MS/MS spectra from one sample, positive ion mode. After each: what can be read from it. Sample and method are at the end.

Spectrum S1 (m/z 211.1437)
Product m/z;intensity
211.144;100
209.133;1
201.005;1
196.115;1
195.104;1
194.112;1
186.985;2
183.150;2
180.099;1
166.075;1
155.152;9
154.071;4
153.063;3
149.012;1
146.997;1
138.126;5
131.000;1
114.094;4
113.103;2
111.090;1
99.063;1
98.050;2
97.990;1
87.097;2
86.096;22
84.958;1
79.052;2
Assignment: Tentatively Cyclo(proline-leucine), CC(C)CC1NC(=O)C2CCCN2C1=O or a related isomer (C11H18N2O2, [M+H]+). Class: Carboxylic acids and derivatives. Retention 5.6 min.
Peaks:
m/z 86.096 C5H12N+
m/z 111.090 C6H11N2+
m/z 155.152 C9H19N2+ (loss of C2O2)
m/z 211.144 C11H19N2O2+ precursor
Ranked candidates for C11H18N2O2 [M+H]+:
Cyclo(proline-leucine), CC(C)CC1NC(=O)C2CCCN2C1=O: 0.57
CCCCC1NC(=O)C2CCCN2C1=O: 0.13
something else: 0.30

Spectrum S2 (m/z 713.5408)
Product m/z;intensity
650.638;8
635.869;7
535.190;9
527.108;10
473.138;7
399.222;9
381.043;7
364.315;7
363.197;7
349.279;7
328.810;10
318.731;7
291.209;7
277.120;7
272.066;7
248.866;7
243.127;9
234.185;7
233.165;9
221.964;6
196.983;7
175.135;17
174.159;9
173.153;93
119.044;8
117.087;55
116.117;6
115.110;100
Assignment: Best ion formula, uncertain: C37H77O12+. Class: Organooxygen compounds. Retention 6.0 min.
Peaks:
m/z 115.110 C7H15O+
m/z 173.153 C10H21O2+
m/z 291.209 C22H27+
m/z 363.197 C17H31O8+
m/z 399.222 C17H35O10+
Ranked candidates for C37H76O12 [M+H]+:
CCCCOCC(C)OCC(C)OCC(C)OCC(C)OCC(C)OCC(C)OCC(C)OCC(C)OCC(C)OCC(C)OCC(C)O: 0.15
CCCCOC(C)COC(C)COC(C)COC(C)COC(C)COC(C)COC(C)COC(C)COC(C)COC(C)COC(C)CO: 0.12
CCCCOCCCOCCCOCCCOCCCOCCCOCCCOCCCOCCCOCCCOCCCOCCCO: 0.07
something else: 0.66

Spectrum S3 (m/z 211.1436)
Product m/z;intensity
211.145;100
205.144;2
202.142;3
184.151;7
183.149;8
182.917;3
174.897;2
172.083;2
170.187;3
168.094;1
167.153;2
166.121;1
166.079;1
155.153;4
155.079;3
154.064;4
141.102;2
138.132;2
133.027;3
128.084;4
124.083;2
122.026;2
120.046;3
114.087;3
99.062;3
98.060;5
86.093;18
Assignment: Precursor loses CO2 to 167.153, C4H8 to 155.079. Low-mass fragments fit 167.153 C10H19N2+, 155.153 C9H19N2+, 141.102 C7H13N2O+, 98.060 C5H8NO+. Retention 6.0 min.

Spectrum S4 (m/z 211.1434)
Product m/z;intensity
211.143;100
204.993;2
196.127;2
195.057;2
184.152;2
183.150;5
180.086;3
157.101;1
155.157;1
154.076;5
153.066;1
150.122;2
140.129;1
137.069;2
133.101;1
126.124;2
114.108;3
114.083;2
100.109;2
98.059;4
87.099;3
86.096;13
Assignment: C11H19N2O2+; most likely C11H18N2O2 as [M+H]+. No structure assigned. Retention 6.0 min.

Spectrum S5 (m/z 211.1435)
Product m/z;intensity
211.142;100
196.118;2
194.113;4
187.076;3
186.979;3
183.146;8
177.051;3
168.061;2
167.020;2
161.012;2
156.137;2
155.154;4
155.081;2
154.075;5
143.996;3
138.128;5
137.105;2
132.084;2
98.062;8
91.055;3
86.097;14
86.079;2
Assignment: The ion is C11H19N2O2+. Retention 5.8 min.

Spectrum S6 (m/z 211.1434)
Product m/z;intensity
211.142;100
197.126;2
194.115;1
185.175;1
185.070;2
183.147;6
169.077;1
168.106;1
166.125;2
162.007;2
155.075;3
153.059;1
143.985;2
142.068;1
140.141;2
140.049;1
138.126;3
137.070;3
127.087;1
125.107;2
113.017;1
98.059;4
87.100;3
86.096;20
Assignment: C11H19N2O2+; most likely C11H18N2O2 as [M+H]+. No structure assigned. Class: Carboxylic acids and derivatives. Retention 5.5 min.
Peaks:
m/z 86.096 C5H12N+
m/z 98.059 C5H8NO+
m/z 125.107 C7H13N2+ (loss of C4H6O2)
m/z 137.070 C7H9N2O+ (loss of C4H10O)
m/z 138.126 C9H16N+ (loss of C2H3NO2)
m/z 194.115 C11H16NO2+ (loss of NH3)
m/z 211.142 C11H19N2O2+ precursor
Ranked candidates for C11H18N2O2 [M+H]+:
Cyclo(proline-leucine), CC(C)CC1NC(=O)C2CCCN2C1=O: 0.34
CCCCC1NC(=O)C2CCCN2C1=O: 0.07
something else: 0.59

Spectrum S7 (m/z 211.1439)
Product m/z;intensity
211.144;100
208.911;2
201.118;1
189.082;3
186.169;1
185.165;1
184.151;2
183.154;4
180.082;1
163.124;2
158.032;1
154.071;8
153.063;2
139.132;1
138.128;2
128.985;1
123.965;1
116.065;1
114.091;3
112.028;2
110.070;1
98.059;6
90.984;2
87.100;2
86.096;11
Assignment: Tentatively Cyclo(proline-leucine), CC(C)CC1NC(=O)C2CCCN2C1=O or a related isomer (C11H18N2O2, [M+H]+). Retention 5.5 min.

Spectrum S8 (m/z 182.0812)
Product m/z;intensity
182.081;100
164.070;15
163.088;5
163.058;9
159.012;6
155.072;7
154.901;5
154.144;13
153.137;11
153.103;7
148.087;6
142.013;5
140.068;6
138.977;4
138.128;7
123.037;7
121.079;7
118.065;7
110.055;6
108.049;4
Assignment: C9H12NO3+; most likely C9H11NO3 as [M+H]+. No structure assigned. Retention 5.7 min.

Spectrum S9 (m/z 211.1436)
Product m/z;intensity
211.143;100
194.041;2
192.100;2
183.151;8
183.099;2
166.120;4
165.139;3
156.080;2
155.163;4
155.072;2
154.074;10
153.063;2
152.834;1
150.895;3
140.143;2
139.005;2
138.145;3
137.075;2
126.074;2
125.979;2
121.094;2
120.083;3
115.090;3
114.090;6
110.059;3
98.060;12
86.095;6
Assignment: Tentatively Cyclo(proline-leucine), CC(C)CC1NC(=O)C2CCCN2C1=O or a related isomer (C11H18N2O2, [M+H]+). Retention 5.4 min.

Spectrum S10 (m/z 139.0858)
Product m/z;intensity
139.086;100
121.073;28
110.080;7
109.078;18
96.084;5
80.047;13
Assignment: The ion is C7H11N2O+. A better scan would help confirm this. Retention 5.6 min.

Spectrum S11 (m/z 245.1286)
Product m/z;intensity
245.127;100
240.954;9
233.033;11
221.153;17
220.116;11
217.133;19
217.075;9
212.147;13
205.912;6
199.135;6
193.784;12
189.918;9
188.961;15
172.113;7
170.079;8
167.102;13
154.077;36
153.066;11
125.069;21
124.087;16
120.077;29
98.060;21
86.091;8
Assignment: C14H17N2O2+; most likely C14H16N2O2 as [M+H]+. No structure assigned. Retention 5.7 min.

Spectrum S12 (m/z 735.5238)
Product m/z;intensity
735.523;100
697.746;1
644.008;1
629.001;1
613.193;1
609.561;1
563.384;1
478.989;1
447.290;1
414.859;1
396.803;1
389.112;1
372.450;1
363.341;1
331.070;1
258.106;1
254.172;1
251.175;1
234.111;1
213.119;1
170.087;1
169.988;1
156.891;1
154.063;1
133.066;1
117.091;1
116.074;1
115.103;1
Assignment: Best ion formula, uncertain: C37H76NaO12+. This ion alone may not settle the call. Retention 6.0 min.

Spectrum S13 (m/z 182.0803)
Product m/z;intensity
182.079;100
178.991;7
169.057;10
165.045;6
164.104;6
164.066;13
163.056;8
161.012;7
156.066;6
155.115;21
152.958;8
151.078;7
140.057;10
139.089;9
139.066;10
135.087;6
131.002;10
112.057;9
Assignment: Best ion formula, uncertain: C9H12NO3+. A better scan would help confirm this. Retention 5.6 min.

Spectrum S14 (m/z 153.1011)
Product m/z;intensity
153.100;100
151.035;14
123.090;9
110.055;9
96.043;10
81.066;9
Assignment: The ion is C8H13N2O+. A better scan would help confirm this. Retention 5.7 min.

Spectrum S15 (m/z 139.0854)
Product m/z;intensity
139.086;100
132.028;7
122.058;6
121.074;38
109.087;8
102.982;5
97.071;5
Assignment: Precursor loses NH3 to 122.058, H2O to 121.074. Retention 5.6 min.

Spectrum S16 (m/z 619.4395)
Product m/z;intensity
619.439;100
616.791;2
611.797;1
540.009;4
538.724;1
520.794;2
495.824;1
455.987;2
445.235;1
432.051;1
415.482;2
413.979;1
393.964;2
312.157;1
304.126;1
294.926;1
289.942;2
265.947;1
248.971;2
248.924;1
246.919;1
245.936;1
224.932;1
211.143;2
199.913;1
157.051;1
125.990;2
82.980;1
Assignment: Best ion formula, uncertain: C31H64NaO10+. This ion alone may not settle the call. Retention 5.4 min.

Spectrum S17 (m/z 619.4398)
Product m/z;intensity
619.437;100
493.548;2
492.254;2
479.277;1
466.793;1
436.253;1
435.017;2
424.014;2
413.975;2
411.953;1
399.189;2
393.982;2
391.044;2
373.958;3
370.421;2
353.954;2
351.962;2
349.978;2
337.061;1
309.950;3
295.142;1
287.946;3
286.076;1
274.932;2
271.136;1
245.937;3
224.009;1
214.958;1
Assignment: Best ion formula, uncertain: C31H64NaO10+. This ion alone may not settle the call. Retention 5.4 min.

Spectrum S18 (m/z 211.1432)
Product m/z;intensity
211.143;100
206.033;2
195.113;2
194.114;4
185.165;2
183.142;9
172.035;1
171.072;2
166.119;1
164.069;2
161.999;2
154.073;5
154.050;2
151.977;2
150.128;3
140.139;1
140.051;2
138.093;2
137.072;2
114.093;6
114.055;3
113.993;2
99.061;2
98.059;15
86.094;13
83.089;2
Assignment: C11H19N2O2+; most likely C11H18N2O2 as [M+H]+. No structure assigned. Retention 6.0 min.

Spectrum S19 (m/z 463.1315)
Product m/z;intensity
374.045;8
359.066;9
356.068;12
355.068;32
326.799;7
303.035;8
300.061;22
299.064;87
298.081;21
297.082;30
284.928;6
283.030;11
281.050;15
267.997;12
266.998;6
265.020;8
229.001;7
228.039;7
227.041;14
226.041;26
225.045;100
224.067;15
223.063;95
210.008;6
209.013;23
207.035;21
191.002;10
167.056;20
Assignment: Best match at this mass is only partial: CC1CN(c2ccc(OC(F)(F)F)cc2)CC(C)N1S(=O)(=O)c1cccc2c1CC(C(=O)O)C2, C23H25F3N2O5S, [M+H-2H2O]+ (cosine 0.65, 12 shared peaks). Retention 5.9 min.

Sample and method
Sample origin: Escherichia coli
Instrument: maXis 4G
This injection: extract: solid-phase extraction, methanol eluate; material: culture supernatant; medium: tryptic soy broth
Title: AMG Bloom Attack
Keywords: bacteria, cultures, bloom
